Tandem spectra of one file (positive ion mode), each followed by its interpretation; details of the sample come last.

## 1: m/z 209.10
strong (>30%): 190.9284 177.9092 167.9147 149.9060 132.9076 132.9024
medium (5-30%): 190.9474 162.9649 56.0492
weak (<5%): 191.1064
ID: Reads as inorganic or metal-containing ion. Confidence 0.80. RT 137 s.

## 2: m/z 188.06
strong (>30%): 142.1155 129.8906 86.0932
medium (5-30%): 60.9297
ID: Reads as inorganic or metal-containing ion. This scan alone may not settle the call. Confidence 0.78. RT 138 s.

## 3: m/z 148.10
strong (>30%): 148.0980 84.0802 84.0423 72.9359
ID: Reads as inorganic or metal-containing ion. This scan alone may not settle the call. Confidence 0.78. RT 138 s.

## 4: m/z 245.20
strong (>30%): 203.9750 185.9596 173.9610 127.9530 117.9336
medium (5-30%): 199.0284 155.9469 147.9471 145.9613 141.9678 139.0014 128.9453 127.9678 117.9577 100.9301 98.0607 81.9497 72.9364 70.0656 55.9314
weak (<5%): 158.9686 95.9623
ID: Reads as inorganic or metal-containing ion. Confidence 0.80. RT 137 s.

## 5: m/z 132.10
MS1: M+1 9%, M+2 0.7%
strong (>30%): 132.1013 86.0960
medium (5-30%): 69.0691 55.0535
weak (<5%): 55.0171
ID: Fragments with one fitting formula: 86.0960 C5H12N+. RT 139 s.

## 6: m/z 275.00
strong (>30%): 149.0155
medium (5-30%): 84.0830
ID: Reads as inorganic or metal-containing ion. This scan alone may not settle the call. Confidence 0.78. RT 137 s.

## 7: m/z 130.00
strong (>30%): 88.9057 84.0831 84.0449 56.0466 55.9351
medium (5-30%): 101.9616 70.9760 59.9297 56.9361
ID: Reads as inorganic or metal-containing ion. This scan alone may not settle the call. Confidence 0.78. RT 137 s.

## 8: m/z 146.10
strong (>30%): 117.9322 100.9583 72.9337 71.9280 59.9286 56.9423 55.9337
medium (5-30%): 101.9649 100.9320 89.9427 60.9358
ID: Reads as inorganic or metal-containing ion. Confidence 0.80. RT 138 s.

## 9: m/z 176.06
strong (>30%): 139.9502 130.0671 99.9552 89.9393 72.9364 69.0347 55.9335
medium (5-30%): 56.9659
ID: Reads as inorganic or metal-containing ion. This scan alone may not settle the call. Confidence 0.78. RT 138 s.

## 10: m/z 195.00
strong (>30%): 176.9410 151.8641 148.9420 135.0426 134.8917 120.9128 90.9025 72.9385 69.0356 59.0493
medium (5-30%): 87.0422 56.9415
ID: Reads as inorganic or metal-containing ion. This scan alone may not settle the call. Confidence 0.78. RT 137 s.

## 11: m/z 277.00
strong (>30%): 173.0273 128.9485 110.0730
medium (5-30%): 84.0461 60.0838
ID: Reads as inorganic or metal-containing ion. This scan alone may not settle the call. Confidence 0.78. The spectrum may be mixed. RT 136 s.

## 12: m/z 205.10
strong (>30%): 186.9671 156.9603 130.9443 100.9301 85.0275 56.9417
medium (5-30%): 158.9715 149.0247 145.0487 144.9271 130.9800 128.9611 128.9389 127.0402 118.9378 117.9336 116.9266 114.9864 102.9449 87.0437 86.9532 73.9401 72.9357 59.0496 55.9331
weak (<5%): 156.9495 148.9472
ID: Reads as inorganic or metal-containing ion. This scan alone may not settle the call. Confidence 0.78. The spectrum may be mixed. RT 136 s.

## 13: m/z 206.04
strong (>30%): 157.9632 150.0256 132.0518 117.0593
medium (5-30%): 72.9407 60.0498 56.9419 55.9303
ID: Reads as inorganic or metal-containing ion. This scan alone may not settle the call. Confidence 0.78. RT 138 s.

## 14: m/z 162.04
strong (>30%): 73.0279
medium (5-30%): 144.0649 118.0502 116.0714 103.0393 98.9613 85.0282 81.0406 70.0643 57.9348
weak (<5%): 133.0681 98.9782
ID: Fragments with one fitting formula: 118.0502 C4H8NO3+, 103.0393 C4H7O3+, 85.0282 C4H5O2+. RT 138 s.

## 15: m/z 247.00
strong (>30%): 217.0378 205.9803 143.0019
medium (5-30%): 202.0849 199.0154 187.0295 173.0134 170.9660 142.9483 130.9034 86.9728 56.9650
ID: Reads as inorganic or metal-containing ion. This scan alone may not settle the call. Confidence 0.78. RT 137 s.

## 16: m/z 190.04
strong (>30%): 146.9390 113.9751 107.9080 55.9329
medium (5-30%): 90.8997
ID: Reads as inorganic or metal-containing ion. This scan alone may not settle the call. Confidence 0.78. RT 138 s.

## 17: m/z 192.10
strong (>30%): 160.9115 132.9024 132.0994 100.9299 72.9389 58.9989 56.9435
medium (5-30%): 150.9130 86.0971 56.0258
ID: Reads as inorganic or metal-containing ion. This scan alone may not settle the call. Confidence 0.78. The spectrum may be mixed. RT 138 s.

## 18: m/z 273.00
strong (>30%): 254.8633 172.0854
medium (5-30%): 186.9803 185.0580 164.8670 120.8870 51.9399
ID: Reads as inorganic or metal-containing ion. This scan alone may not settle the call. Confidence 0.78. The spectrum may be mixed. RT 137 s.

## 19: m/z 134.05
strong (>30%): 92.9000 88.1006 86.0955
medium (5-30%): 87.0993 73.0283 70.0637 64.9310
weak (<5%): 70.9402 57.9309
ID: Reads as inorganic or metal-containing ion. This scan alone may not settle the call. Confidence 0.78. The spectrum may be mixed. RT 138 s.

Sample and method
Species: Mus musculus
Instrument: ABI Sciex 5600 TripleTOF
Genotype: Ahr heterozygous (Ahr+/-)
Material: serum
Treatment: none (chow diet)
Sample: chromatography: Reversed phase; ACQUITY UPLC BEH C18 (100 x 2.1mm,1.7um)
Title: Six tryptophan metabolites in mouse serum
